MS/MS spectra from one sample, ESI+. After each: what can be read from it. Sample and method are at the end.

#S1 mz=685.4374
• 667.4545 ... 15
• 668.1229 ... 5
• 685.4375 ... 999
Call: Composition C42H63NaO4P+; not identified further. This ion alone may not settle the call. Observed at 11.4 min.

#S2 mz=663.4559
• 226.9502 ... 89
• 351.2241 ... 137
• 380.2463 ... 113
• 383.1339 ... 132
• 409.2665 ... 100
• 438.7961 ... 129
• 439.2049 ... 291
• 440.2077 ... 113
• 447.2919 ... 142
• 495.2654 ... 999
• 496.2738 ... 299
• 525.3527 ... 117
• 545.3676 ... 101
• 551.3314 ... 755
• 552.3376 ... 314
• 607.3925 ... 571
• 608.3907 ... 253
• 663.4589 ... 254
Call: Composition C42H64O4P+; not identified further. This scan alone may not settle the call. Observed at 11.5 min.

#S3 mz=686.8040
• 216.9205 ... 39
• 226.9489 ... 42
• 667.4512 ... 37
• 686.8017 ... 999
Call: Reads as inorganic or metal-containing ion. This scan alone may not settle the call. Observed at 11.6 min.

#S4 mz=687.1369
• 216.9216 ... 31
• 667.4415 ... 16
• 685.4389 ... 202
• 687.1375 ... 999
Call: Reads as inorganic or metal-containing ion. This scan alone may not settle the call. Observed at 11.6 min.

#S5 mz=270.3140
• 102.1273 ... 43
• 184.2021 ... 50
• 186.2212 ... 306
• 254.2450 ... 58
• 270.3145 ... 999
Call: Tentative composition C18H40N+. Observed at 12.1 min.
Peak formulas, by exact mass: 270.3145 C18H40N+ (precursor) | 186.2212 C12H28N+ (loss of C6H12) | 184.2021 C12H26N+ (loss of C6H14) | 102.1273 C6H16N+ (loss of C12H24)

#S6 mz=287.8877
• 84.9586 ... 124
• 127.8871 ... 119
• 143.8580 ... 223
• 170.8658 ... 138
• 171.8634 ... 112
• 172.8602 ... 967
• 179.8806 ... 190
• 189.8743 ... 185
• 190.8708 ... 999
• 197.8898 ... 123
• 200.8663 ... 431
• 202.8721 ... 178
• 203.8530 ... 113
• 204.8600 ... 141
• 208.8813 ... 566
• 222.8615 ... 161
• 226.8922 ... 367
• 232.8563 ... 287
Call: Reads as inorganic or metal-containing ion. Observed at 12.3 min.

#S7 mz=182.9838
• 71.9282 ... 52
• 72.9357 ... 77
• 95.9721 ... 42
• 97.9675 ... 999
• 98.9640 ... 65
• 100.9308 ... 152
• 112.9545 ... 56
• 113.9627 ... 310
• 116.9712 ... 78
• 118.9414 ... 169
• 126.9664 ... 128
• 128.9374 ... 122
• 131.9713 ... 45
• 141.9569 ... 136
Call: Reads as inorganic or metal-containing ion. Observed at 12.4 min.

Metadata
Organism: Homo sapiens
MS platform: maXis
Sample: method: C18 RP-UHPLC, positive, Bruker maXis Impact; clinical group: pregnant; treatment: after probiotic supplement; material: vaginal swab
Title: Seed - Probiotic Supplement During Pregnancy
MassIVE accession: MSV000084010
